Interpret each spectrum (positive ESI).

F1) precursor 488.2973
{"peakList": [[251.1227, 5], [413.2638, 15, "C24H38NaO4+ (loss of C2H5NO2)"], [414.2705, 4], [470.2835, 3], [471.2962, 4, "C26H42NNaO5+•"], [485.2881, 3], [488.2964, 100, "C26H43NNaO6+ (precursor)"]]}
Likely glycocholic acid, CC(CCC(=O)NCC(=O)O)C1CCC2C3C(O)CC4CC(O)CCC4(C)C3CC(O)C12C or a close isomer (C26H43NO6, [M+Na]+). Likely class: Steroids and steroid derivatives. A better scan would help confirm this. Confidence 0.79. Retention time: 181 s.
Possible structures for C26H43NO6 [M+Na]+ (probability): glycocholic acid, CC(CCC(=O)NCC(=O)O)C1CCC2C3C(O)CC4CC(O)CCC4(C)C3CC(O)C12C, p=0.37 | glycohyocholic acid, CC(CCC(=O)NCC(=O)O)C1CCC2C3C(O)C(O)C4CC(O)CCC4(C)C3CCC12C, p=0.09 | CC(CCC(=O)NCC(=O)O)C1CCC2C3(O)CCC4CC(O)CCC4(C)C3CC(O)C12C, p=0.08 | CC(CCC(=O)NCC(=O)O)C1CCC2C3CC(O)C4CC(O)CCC4(C)C3CC(O)C12C, p=0.06 | CC(CCC=O)C1CCC2C3C(O)CC4CC(O)(NCC(=O)O)CCC4(C)C3CC(O)C12C, p=0.05 | not listed, p=0.35

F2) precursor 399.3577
{"peakList": [[239.2527, 3], [296.2946, 100, "C19H38NO+"], [296.3387, 6], [297.2978, 21], [321.1818, 3], [399.3557, 21, "C23H47N2O3+ (precursor)"]]}
Likely pendecamaine, CCCCCCCCCCCCCCCC(=O)NCCC[N+](C)(C)CC(=O)[O-] or a close isomer (C23H46N2O3, [M+H]+). Likely class: Carboxylic acids and derivatives. Confidence 0.72. Retention time: 296 s.
Possible structures for C23H46N2O3 [M+H]+ (probability): pendecamaine, CCCCCCCCCCCCCCCC(=O)NCCC[N+](C)(C)CC(=O)[O-], p=0.72 | not listed, p=0.28

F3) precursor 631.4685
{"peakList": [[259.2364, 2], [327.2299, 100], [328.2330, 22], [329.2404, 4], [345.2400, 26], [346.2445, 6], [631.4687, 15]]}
Best ion formula, uncertain: C40H64NaO4+. Confidence 0.72. Retention time: 482 s.

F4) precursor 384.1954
{"peakList": [[135.1182, 1], [178.0772, 1, "C14H10+•"], [234.0799, 1], [251.0835, 1], [259.2384, 2], [272.0685, 14, "C16H11NNaO2+"], [273.0701, 4], [287.2363, 1], [305.2434, 2], [327.2328, 3], [368.2768, 1], [384.1939, 100, "C24H27NNaO2+ (precursor)"]]}
Tentatively Octocrylene, CCCCC(CC)COC(=O)C(C#N)=C(c1ccccc1)c1ccccc1 (C24H27NO2, [M+Na]+). A better scan would help confirm this. Confidence 0.67. Retention time: 486 s.
Possible structures for C24H27NO2 [M+Na]+ (probability): Octocrylene, CCCCC(CC)COC(=O)C(C#N)=C(c1ccccc1)c1ccccc1, p=0.67 | not listed, p=0.33

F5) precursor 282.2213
{"peakList": [[134.0966, 62, "C9H12N+"], [135.1008, 13], [210.1273, 16, "C15H16N+ (loss of C5H12)"], [211.1354, 9, "C15H17N+•"], [282.2215, 100, "C20H28N+ (precursor)"]]}
Tentatively N-phenyl-4-(2,4,4-trimethylpentan-2-yl)aniline, CC(C)(C)CC(C)(C)c1ccc(Nc2ccccc2)cc1 (C20H27N, [M+H]+). Likely class: Benzene and substituted derivatives. Confidence 0.58. Retention time: 509 s.
Possible structures for C20H27N [M+H]+ (probability): N-phenyl-4-(2,4,4-trimethylpentan-2-yl)aniline, CC(C)(C)CC(C)(C)c1ccc(Nc2ccccc2)cc1, p=0.58 | DBDPA, CC(C)(C)c1ccc(Nc2ccc(C(C)(C)C)cc2)cc1, p=0.10 | 4-(2-methylheptan-2-yl)-N-phenylaniline, CCCCCC(C)(C)c1ccc(Nc2ccccc2)cc1, p=0.06 | not listed, p=0.26

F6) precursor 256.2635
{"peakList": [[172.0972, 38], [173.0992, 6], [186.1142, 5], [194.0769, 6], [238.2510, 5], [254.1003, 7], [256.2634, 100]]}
Best ion formula, uncertain: C16H34NO+. Retention time: 544 s.

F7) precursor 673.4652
{"peakList": [[249.1477, 14], [250.1476, 7], [277.1373, 2], [315.1922, 3, "C18H28NaO3+"], [316.1946, 2], [317.2102, 7], [318.2211, 3], [347.2186, 72, "C19H32NaO4+"], [348.2237, 14], [349.2345, 43, "C19H34NaO4+"], [350.2375, 14], [505.3336, 3], [573.3733, 2], [575.3848, 5], [649.4149, 2], [671.4359, 3], [671.5536, 2], [673.4642, 100, "C38H66NaO8+ (precursor)"]]}
Best ion formula, uncertain: C38H66NaO8+. Confidence 0.70. Retention time: 566 s.

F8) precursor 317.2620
{"peakList": [[118.0686, 13, "C5H12NS+"], [128.1433, 28, "C8H18N+"], [130.1572, 3], [145.1003, 3, "C11H13+"], [156.1390, 6, "C9H18NO+"], [158.1423, 3], [317.2622, 100, "C17H37N2OS+ (precursor)"]]}
Best ion formula, uncertain: C17H37N2OS+. Confidence 0.50. Retention time: 580 s.
Possible structures for C17H36N2OS [M+H]+ (probability): CCCCN(CCCC)SC(=O)N(CCCC)CCCC (in silico), p=0.19 | not listed, p=0.81

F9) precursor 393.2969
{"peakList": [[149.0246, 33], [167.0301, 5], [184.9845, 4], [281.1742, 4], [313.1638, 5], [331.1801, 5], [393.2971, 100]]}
Best ion formula, uncertain: C22H42NaO4+. A better scan would help confirm this. Retention time: 595 s.

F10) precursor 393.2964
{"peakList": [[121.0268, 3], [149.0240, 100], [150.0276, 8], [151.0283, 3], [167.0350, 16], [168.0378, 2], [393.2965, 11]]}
C22H42NaO4+; most likely C22H42O4 as [M+Na]+. No structure assigned. Retention time: 601 s.

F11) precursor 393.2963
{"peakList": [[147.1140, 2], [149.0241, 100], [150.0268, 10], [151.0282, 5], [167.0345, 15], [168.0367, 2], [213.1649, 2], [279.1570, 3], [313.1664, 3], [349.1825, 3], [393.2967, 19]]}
C22H42NaO4+; most likely C22H42O4 as [M+Na]+. No structure assigned. Retention time: 603 s.

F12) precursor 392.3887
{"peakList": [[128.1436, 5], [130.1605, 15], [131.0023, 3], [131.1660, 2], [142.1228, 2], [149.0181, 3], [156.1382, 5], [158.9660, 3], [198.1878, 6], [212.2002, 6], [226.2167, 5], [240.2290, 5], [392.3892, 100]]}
Best ion formula, uncertain: C26H50NO+. A better scan would help confirm this. Retention time: 648 s.

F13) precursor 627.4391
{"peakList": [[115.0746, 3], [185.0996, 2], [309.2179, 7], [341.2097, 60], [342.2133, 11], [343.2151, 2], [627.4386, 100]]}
Candidate ion formulas, none certain: C37H59N2O6+ 0.10. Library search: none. Retention time: 658 s.

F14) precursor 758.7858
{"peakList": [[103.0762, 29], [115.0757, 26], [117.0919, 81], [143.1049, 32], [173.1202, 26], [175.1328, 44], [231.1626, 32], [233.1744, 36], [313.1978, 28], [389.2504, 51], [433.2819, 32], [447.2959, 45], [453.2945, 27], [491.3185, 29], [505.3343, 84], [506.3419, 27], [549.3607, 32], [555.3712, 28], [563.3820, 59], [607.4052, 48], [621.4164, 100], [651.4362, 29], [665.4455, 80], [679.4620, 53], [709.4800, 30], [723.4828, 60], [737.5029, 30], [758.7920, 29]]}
Low-mass fragments fit 117.0919 C6H13O2+, 115.0757 C6H11O2+, 103.0762 C5H11O2+. No formula scored well. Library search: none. Retention time: 658 s.

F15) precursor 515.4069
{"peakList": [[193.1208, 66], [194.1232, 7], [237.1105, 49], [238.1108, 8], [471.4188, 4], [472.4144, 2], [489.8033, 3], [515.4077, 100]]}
Candidate ion formulas, none certain: C28H55N2O6+ 0.14. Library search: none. Retention time: 663 s.

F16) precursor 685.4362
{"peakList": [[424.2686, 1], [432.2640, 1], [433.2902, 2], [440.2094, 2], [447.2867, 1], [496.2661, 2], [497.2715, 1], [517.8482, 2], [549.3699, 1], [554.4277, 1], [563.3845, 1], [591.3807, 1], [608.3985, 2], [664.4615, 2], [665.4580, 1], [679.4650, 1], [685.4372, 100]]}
Best ion formula, uncertain: C42H63NaO4P+. This ion alone may not settle the call. Retention time: 672 s.

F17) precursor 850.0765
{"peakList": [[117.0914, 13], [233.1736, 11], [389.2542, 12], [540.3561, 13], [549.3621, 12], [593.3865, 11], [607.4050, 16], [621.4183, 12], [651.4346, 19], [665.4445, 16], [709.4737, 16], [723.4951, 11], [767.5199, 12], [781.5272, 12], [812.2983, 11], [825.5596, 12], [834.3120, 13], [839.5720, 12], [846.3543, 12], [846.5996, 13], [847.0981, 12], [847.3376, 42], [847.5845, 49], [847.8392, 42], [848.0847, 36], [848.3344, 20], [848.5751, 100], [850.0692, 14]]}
Low-mass fragments fit 117.0914 C6H13O2+. No formula scored well. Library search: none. Retention time: 728 s.

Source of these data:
Source: Cyanobacteria
Instrument: maXis
Project: Cyanobacteria Plate 32 33 34
Repository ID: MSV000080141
